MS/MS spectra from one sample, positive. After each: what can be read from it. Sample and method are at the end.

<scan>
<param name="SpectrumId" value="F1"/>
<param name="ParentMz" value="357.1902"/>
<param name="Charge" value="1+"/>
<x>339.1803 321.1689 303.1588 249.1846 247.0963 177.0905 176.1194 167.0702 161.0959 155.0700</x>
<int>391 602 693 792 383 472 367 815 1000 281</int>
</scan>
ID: Losses from the precursor: H2O to 339.1803, 2 H2O to 321.1689, 3 H2O to 303.1588. RT 9.2 min.

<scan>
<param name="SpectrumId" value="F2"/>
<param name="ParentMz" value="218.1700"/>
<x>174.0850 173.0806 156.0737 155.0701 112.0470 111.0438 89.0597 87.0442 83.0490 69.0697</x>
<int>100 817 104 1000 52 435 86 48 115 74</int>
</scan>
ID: Small ions: 69.0697 C5H9+. RT 9.3 min.

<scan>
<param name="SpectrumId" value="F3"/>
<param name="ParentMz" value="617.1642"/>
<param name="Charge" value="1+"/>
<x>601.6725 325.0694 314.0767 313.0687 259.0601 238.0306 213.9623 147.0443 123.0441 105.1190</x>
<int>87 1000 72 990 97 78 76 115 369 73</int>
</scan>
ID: Likely formula C33H28O12 ([M+H]+, ion C33H29O12+). Estimated probability 0.89. RT 9.3 min.
Peaks: 325.0694: C18H13O6+ | 313.0687: C17H13O6+ | 259.0601: C14H11O5+ | 147.0443: C9H7O2+ | 123.0441: C7H7O2+

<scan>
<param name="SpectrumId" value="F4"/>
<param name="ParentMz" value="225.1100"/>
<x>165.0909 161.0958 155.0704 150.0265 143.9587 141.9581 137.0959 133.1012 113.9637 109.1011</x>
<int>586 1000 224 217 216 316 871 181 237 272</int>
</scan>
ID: Best ion formula, uncertain: C10H18NaO4+. This spectrum alone may not be enough to confirm it. Estimated probability 0.52. RT 9.4 min.
Peaks: 165.0909: C10H13O2+ loss of H5NaO2 | 155.0704: C8H11O3+ loss of C2H7NaO | 137.0959: C9H13O+ loss of CH5NaO3 | 133.1012: C10H13+ loss of H5NaO4 | 109.1011: C8H13+

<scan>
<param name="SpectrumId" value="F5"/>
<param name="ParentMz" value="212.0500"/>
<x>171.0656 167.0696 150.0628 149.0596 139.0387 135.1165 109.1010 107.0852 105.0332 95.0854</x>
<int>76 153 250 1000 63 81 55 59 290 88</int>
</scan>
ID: Not annotated. RT 9.4 min.

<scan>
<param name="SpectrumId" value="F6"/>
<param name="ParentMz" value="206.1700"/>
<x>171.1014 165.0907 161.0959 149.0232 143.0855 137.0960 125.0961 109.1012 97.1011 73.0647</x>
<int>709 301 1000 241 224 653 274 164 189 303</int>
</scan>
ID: Unknown. RT 9.4 min.

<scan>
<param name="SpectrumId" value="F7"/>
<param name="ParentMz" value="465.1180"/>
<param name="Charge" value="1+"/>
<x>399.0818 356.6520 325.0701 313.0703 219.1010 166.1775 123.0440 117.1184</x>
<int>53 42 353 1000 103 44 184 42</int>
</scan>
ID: Likely formula C25H20O9 ([M+H]+, ion C25H21O9+). Estimated probability 0.73. RT 9.4 min.
Peaks: 325.0701: C18H13O6+ | 313.0703: C17H13O6+ | 219.1010: C13H15O3+ | 123.0440: C7H7O2+

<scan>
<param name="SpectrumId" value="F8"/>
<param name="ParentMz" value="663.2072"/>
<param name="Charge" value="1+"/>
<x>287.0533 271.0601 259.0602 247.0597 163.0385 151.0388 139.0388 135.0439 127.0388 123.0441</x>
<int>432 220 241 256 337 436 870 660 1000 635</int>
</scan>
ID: Tentative formulas, best first: C35H35O13+ 0.67; C23H39N2O20+ 0.13. The first would be C35H34O13 as [M+H]+. If C35H35O13+: fragments: 287.0533 C15H11O6+, 271.0601 C15H11O5+, 259.0602 C14H11O5+, 247.0597 C13H11O5+, 163.0385 C9H7O3+, 151.0388 C8H7O3+, 139.0388 C7H7O3+, 135.0439 C8H7O2+, 127.0388 C6H7O3+, 123.0441 C7H7O2+. RT 9.6 min.

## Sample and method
Organisms in the study include: Bacteria, Fungi
Instrument: Q Exactive Plus
Study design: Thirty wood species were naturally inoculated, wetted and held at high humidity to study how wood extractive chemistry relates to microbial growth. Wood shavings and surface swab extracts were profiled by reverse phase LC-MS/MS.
Material: wood shavings extract
Extract: 50% methanol soak
Method: reverse phase LC-MS/MS, Q Exactive Plus
Data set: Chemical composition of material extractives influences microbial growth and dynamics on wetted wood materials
